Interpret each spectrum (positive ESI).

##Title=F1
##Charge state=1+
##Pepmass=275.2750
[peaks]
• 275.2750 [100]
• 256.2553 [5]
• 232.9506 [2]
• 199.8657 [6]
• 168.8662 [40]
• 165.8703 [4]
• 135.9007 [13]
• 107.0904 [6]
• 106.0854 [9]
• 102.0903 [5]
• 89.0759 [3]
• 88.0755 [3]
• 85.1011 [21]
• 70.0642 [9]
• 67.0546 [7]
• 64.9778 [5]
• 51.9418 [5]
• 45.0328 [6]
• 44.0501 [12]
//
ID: By mass alone: 85.1011 C6H13+, 70.0642 C4H8N+, 67.0546 C5H7+, 45.0328 C2H5O+, 44.0501 C2H6N+.

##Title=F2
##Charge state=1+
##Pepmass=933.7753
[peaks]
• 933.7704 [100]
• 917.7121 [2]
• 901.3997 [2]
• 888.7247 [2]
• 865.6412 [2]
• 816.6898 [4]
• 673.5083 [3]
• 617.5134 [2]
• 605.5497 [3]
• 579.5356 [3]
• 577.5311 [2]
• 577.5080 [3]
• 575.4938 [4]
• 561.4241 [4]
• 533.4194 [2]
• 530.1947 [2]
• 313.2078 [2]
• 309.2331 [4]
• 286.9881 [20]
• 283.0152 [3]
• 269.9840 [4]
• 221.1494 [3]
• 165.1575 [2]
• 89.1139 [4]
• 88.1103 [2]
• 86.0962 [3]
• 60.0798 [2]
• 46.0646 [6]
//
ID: By mass alone: 86.0962 C5H12N+, 60.0798 C3H10N+, 46.0646 C2H8N+.

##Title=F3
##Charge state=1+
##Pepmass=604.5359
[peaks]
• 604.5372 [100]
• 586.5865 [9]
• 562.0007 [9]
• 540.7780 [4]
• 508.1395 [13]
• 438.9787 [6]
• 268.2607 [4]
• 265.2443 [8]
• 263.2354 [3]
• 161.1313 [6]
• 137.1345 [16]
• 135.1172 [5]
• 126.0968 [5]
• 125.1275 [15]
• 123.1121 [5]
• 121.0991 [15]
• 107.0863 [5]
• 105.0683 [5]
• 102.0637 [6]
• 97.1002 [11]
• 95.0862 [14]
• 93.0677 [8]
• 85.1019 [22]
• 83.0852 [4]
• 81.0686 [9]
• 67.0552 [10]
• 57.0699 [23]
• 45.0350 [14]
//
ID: By mass alone: 97.1002 C7H13+, 95.0862 C7H11+, 85.1019 C6H13+, 67.0552 C5H7+, 57.0699 C4H9+.

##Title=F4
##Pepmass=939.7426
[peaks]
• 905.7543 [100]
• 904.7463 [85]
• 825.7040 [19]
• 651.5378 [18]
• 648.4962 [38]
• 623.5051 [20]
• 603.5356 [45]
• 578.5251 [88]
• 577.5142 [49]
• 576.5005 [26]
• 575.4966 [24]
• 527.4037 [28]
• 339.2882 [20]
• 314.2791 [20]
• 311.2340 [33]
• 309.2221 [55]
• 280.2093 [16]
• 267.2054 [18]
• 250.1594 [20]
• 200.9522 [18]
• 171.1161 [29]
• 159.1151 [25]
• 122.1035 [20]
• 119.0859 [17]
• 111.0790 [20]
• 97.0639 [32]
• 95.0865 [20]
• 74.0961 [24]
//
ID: Mass differences fit H2S to 905.7543. By mass alone: 119.0859 C9H11+, 95.0865 C7H11+, 74.0961 C4H12N+.

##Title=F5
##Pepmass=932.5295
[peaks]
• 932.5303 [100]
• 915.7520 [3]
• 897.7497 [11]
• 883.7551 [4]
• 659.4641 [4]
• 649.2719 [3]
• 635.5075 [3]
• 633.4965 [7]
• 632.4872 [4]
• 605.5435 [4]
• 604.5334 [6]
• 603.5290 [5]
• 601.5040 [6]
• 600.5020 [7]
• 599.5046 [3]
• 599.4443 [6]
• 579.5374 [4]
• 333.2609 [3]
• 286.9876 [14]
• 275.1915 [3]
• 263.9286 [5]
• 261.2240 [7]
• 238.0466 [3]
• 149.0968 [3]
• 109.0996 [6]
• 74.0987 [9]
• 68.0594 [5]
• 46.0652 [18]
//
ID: By mass alone: 149.0968 C10H13O+, 46.0652 C2H8N+.

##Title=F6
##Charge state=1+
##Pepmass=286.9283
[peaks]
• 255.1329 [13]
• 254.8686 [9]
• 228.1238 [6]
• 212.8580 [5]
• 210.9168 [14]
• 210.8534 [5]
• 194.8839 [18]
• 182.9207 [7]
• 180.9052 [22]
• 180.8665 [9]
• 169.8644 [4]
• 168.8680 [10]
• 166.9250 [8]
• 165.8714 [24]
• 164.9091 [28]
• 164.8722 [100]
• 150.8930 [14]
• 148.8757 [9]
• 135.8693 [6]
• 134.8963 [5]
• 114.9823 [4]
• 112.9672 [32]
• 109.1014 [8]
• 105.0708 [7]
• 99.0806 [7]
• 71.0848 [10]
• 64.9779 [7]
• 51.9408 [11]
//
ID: Reads as inorganic or metal-containing ion. Estimated probability 0.80.

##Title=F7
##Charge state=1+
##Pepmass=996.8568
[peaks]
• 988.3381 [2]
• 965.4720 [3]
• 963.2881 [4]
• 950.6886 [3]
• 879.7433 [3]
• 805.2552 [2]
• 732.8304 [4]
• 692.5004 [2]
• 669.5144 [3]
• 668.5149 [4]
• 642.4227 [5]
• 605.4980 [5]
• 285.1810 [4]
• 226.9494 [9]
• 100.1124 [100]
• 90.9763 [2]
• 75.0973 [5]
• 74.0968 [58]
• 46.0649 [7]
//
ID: By mass alone: 100.1124 C6H14N+, 74.0968 C4H12N+, 46.0649 C2H8N+.

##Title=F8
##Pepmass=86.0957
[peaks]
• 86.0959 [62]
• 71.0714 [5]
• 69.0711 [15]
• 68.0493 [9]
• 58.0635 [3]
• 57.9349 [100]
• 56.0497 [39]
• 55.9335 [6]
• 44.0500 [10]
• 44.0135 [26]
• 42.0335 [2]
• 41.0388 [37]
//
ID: Mass differences fit C2H7N to 41.0388. By mass alone: 56.0497 C3H6N+, 44.0500 C2H6N+, 41.0388 C3H5+.

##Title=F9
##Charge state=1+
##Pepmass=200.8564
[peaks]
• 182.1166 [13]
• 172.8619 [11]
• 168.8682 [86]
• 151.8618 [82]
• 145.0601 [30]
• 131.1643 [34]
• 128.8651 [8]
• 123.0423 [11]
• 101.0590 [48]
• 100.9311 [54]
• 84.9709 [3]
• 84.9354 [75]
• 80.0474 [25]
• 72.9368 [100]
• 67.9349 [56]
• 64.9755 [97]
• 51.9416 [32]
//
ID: Possibly a dimer of the ion at 100.9311. Mass differences fit CO to 172.8619.

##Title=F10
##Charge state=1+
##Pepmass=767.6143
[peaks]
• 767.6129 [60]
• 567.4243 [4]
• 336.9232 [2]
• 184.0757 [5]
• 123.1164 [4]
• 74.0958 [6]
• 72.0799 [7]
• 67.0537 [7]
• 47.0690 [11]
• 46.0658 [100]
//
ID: By mass alone: 74.0958 C4H12N+, 72.0799 C4H10N+, 67.0537 C5H7+, 46.0658 C2H8N+.

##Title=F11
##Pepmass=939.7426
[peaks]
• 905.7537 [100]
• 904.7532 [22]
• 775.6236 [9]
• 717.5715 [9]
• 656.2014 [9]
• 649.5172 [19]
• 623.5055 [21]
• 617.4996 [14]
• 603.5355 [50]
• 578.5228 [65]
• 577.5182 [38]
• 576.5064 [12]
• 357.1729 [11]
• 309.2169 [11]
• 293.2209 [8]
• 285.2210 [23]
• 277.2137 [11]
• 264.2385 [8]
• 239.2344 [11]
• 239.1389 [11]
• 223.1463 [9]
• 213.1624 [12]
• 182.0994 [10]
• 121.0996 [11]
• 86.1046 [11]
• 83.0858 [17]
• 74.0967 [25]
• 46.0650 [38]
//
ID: Tentative composition C62H99O6+. Estimated probability 0.57.

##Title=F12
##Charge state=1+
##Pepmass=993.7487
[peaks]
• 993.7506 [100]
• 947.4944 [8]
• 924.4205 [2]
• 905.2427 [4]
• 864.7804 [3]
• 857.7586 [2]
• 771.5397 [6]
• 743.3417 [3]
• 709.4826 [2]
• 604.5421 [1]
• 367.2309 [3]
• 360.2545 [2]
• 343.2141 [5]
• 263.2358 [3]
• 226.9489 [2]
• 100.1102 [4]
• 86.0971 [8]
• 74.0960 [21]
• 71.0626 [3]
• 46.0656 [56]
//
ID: By mass alone: 86.0971 C5H12N+, 74.0960 C4H12N+, 46.0656 C2H8N+.

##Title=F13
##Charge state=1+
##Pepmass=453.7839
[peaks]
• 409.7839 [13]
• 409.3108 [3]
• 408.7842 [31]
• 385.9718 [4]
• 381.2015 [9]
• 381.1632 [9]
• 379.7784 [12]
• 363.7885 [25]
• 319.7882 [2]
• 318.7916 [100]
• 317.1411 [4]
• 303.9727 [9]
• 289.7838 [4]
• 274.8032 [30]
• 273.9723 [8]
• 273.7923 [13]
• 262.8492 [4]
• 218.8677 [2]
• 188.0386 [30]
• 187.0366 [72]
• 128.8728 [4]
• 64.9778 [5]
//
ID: Reads as inorganic or metal-containing ion. Estimated probability 0.80.

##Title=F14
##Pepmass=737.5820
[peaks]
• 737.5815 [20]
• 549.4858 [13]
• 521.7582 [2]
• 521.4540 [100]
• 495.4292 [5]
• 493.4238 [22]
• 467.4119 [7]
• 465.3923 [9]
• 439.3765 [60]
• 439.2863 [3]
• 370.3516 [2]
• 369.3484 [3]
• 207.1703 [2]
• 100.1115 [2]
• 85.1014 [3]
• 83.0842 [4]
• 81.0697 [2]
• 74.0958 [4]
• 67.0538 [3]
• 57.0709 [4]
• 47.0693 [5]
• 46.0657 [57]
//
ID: Ranked ion formulas (unconfirmed): C39H82N2O8P+ 0.12. By mass alone: 46.0657 C2H8N+.

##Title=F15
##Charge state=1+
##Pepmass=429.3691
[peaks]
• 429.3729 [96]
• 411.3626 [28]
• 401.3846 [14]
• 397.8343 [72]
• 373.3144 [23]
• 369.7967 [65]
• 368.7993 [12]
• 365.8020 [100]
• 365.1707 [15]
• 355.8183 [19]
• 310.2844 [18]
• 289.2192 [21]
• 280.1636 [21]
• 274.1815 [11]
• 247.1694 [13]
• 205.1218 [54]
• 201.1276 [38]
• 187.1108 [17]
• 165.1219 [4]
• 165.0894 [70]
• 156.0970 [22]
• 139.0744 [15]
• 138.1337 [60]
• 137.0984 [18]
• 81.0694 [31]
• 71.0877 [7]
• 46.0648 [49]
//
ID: By mass alone: 81.0694 C6H9+, 46.0648 C2H8N+.

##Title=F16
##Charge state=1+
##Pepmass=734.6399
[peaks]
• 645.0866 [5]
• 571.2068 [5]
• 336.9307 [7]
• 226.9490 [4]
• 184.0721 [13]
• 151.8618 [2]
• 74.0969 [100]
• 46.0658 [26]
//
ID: Ranked ion formulas (unconfirmed): C42H89NO6P+ 0.15. By mass alone: 74.0969 C4H12N+, 46.0658 C2H8N+.

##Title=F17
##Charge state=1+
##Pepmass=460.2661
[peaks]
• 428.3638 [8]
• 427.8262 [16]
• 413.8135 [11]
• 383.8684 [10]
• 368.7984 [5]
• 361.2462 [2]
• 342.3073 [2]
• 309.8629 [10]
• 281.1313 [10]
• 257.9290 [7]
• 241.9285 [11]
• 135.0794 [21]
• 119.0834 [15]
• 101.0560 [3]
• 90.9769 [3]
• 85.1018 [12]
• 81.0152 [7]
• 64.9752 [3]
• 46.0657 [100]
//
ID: By mass alone: 85.1018 C6H13+, 46.0657 C2H8N+.

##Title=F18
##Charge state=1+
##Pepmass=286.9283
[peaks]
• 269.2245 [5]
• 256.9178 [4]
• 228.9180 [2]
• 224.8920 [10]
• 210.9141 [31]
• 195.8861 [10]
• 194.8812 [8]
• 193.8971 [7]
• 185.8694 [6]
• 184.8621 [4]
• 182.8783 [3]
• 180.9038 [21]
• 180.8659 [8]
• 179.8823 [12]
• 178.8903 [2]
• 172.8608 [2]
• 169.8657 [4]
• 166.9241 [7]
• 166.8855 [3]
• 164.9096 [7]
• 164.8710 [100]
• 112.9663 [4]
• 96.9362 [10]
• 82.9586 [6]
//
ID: Reads as inorganic or metal-containing ion. Estimated probability 0.80.

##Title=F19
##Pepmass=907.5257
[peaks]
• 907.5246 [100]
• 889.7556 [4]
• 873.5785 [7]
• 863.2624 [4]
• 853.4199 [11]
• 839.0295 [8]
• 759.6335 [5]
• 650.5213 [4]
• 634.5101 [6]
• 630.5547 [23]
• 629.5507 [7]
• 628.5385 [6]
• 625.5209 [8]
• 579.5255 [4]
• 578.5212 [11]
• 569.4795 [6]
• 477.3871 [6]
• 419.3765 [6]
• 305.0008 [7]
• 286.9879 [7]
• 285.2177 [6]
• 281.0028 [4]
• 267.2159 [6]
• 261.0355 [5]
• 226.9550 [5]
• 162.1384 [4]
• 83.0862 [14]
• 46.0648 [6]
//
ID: By mass alone: 83.0862 C6H11+, 46.0648 C2H8N+.

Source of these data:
Source: Homo sapiens
Acquired on: 6545 Q-TOF LC/MS
Data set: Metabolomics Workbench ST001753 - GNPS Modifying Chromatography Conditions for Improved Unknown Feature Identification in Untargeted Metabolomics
